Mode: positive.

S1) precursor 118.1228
strong (>30%): 44.0501 [C2H6N+ (loss of C4H10O)] 45.0340 [C2H5O+ (loss of C4H11N)] 58.0656 [C3H8N+ (loss of C3H8O)] 59.0734 72.0809 [C4H10N+ (loss of C2H6O)] 100.1120 [C6H14N+ (loss of H2O)]
medium (5-30%): 71.9291 72.9374 74.0970 [C4H12N+ (loss of C2H4O)] 118.1223 [C6H16NO+ precursor]
Result: [M+H]+ of C6H15NO, probably N,N-Diethylethanolamine, CCN(CC)CCO.
Chance of each structure for C6H15NO [M+H]+: N,N-Diethylethanolamine, CCN(CC)CCO, p=79% | not listed, p=21%

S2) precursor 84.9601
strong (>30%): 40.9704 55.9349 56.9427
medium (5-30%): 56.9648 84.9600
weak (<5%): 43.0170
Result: Likely inorganic or metal-containing ion.

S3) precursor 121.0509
strong (>30%): 94.0399 [C4H4N3+ (loss of HCN)] 121.0510 [C5H5N4+ precursor]
medium (5-30%): 67.0294 [C3H3N2+ (loss of C2H2N2)]
weak (<5%): 43.0298 44.9915 46.9875 52.0185 [C3H2N+ (loss of C2H3N3)] 62.9820 72.9870 92.8997
Result: [M+H]+ of C5H4N4, probably Purine, c1ncc2nc[nH]c2n1.
Chance of each structure for C5H4N4 [M+H]+: Purine, c1ncc2nc[nH]c2n1, p=79% | 4-aminopyrimidine-5-carbonitrile, N#Cc1cncnc1N, p=4% | 1H-pyrrolo[2,3-d]imidazol-5-imine, N=C1C=c2[nH]cnc2=N1, p=3% | not listed, p=14%

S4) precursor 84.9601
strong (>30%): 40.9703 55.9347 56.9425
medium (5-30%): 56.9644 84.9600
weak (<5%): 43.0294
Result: Likely inorganic or metal-containing ion.

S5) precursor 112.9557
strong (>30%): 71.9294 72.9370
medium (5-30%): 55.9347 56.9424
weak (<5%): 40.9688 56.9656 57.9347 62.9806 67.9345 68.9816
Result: Likely inorganic or metal-containing ion.

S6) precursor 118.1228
strong (>30%): 44.0502 [C2H6N+ (loss of C4H10O)] 45.0342 [C2H5O+ (loss of C4H11N)] 58.0657 [C3H8N+ (loss of C3H8O)] 59.0733 72.0809 [C4H10N+ (loss of C2H6O)] 100.1120 [C6H14N+ (loss of H2O)]
medium (5-30%): 71.9294 72.9370 74.0967 [C4H12N+ (loss of C2H4O)] 118.1227 [C6H16NO+ precursor]
Result: [M+H]+ of C6H15NO, probably N,N-Diethylethanolamine, CCN(CC)CCO.
Chance of each structure for C6H15NO [M+H]+: N,N-Diethylethanolamine, CCN(CC)CCO, p=79% | not listed, p=21%

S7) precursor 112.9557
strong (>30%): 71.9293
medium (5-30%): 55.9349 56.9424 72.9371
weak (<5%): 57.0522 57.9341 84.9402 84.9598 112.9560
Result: Likely inorganic or metal-containing ion.

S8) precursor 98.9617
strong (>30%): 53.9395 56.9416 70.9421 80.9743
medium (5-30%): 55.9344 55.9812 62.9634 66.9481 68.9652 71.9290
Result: Likely inorganic or metal-containing ion.

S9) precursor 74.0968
strong (>30%): 46.0654 [C2H8N+ (loss of C2H4)]
medium (5-30%): 41.9590 42.0337 45.0577 49.9877 55.9344 56.9340 57.9363 74.0963 [C4H12N+ precursor]
weak (<5%): 56.9656
Result: Ion formula probably C4H12N+. This spectrum alone may not be enough to confirm it.

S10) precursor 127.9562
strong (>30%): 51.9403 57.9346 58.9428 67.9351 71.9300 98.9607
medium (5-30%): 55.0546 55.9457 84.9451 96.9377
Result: Likely inorganic or metal-containing ion.

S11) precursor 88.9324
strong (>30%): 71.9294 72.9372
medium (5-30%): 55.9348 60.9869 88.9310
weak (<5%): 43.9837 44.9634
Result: Likely inorganic or metal-containing ion.

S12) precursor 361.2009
strong (>30%): 163.1110 [C11H15O+ (loss of C10H14O4)] 361.2014 [C21H29O5+ precursor]
medium (5-30%): 95.0851 [C7H11+] 135.0797 [C9H11O+] 229.1245 241.1235 283.1656 299.1600 301.1805 [C19H25O3+ (loss of C2H4O2)] 343.1905 [C21H27O4+ (loss of H2O)]
Result: [M+H]+ of C21H28O5; a weak lead is Cortisone, CC12CCC(=O)C=C1CCC1C2C(=O)CC2(C)C1CCC2(O)C(=O)CO or something close to it.
Chance of each structure for C21H28O5 [M+H]+: Cortisone, CC12CCC(=O)C=C1CCC1C2C(=O)CC2(C)C1CCC2(O)C(=O)CO, p=38% | CC12CCC(=O)CC1=CCC1C2C(=O)CC2(C)C1CCC2(O)C(=O)CO, p=5% | UNII-ESG3A6MQJ0, CC12C=CC(=O)CC1CCC1C2C(=O)CC2(C)C1CCC2(O)C(=O)CO, p=3% | not listed, p=54%

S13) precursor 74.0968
strong (>30%): 46.0655 [C2H8N+ (loss of C2H4)] 74.0961 [C4H12N+ precursor]
medium (5-30%): 41.9587 44.0492 [C2H6N+ (loss of C2H6)] 45.0571 56.9342
weak (<5%): 42.0341 46.4754 49.9877 58.0646
Result: Ion formula probably C4H12N+. This spectrum alone may not be enough to confirm it.

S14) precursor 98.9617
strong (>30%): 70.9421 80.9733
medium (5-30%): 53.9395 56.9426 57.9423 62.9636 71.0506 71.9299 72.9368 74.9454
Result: Likely inorganic or metal-containing ion.

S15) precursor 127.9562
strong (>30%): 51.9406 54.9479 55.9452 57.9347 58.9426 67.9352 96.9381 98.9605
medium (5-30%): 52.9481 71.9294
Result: Likely inorganic or metal-containing ion.

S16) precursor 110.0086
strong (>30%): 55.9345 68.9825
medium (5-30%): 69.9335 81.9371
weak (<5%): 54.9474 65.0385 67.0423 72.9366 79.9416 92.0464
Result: Likely inorganic or metal-containing ion.

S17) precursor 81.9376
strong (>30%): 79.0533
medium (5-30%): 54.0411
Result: Likely inorganic or metal-containing ion. This scan alone may not settle the call.

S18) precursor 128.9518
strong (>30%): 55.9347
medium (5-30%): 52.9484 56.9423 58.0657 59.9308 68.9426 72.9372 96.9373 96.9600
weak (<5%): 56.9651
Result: Likely inorganic or metal-containing ion.

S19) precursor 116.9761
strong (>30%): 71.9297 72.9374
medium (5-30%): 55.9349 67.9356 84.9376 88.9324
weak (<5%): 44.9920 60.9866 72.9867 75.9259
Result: Likely inorganic or metal-containing ion.

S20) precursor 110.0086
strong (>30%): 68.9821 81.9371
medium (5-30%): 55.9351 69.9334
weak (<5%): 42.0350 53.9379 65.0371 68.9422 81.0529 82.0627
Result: Likely inorganic or metal-containing ion.

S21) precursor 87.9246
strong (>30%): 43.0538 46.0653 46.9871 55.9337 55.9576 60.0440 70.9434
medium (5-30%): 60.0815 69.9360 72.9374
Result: No annotation.

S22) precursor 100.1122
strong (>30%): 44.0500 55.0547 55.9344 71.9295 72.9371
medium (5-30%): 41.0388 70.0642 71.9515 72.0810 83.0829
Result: C6H14N+; most likely C6H13N as [M+H]+. No structure assigned. Much of the strong signal is not assigned to this ion.

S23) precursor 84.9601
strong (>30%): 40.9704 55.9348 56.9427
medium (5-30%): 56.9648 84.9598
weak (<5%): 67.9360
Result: Likely inorganic or metal-containing ion.

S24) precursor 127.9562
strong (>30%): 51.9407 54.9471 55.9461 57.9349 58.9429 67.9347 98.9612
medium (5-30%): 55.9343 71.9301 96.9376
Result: Likely inorganic or metal-containing ion.

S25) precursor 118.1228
strong (>30%): 44.0502 [C2H6N+ (loss of C4H10O)] 45.0341 [C2H5O+ (loss of C4H11N)] 58.0656 [C3H8N+ (loss of C3H8O)] 59.0733 72.0810 [C4H10N+ (loss of C2H6O)]
medium (5-30%): 71.9295 72.9373 74.0962 [C4H12N+ (loss of C2H4O)] 100.1119 [C6H14N+ (loss of H2O)] 118.1229 [C6H16NO+ precursor]
Result: [M+H]+ of C6H15NO, probably N,N-Diethylethanolamine, CCN(CC)CCO.
Chance of each structure for C6H15NO [M+H]+: N,N-Diethylethanolamine, CCN(CC)CCO, p=80% | not listed, p=20%

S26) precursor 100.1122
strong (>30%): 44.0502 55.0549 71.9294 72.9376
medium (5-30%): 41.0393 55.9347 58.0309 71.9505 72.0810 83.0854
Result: C6H14N+; most likely C6H13N as [M+H]+. No structure assigned. Much of the strong signal is not assigned to this ion.

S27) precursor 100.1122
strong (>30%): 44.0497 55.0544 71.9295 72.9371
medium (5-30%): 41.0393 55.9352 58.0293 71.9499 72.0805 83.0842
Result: C6H14N+; most likely C6H13N as [M+H]+. No structure assigned. Much of the strong signal is not assigned to this ion.

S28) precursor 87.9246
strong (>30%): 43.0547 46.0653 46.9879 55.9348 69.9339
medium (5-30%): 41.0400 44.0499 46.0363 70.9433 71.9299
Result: No confident match or formula.

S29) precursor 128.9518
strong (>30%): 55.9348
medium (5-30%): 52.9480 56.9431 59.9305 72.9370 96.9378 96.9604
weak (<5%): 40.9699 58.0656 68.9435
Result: Likely inorganic or metal-containing ion.

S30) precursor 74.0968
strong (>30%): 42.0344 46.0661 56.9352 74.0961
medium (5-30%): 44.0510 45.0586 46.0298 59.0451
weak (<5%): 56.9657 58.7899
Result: Ion formula probably C4H12N+. This spectrum alone may not be enough to confirm it.

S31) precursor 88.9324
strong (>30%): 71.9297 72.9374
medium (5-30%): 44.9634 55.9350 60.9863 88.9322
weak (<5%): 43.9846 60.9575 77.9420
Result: Likely inorganic or metal-containing ion.

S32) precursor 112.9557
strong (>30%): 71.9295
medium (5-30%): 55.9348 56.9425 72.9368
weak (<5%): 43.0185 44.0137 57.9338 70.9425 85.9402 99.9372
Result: Likely inorganic or metal-containing ion.

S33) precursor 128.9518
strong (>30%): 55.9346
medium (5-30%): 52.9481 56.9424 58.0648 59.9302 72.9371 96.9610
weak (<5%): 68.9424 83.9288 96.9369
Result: Likely inorganic or metal-containing ion.

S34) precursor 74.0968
strong (>30%): 46.0657 [C2H8N+ (loss of C2H4)]
medium (5-30%): 42.0332 44.0499 [C2H6N+ (loss of C2H6)] 49.9870 56.9351 57.9362 74.0971 [C4H12N+ precursor]
weak (<5%): 42.5235 46.1919 55.9339
Result: Ion formula probably C4H12N+.

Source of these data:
Species: Homo sapiens
Mass spectrometer: 6545 Q-TOF LC/MS
Dose: 05 uL injection
Project: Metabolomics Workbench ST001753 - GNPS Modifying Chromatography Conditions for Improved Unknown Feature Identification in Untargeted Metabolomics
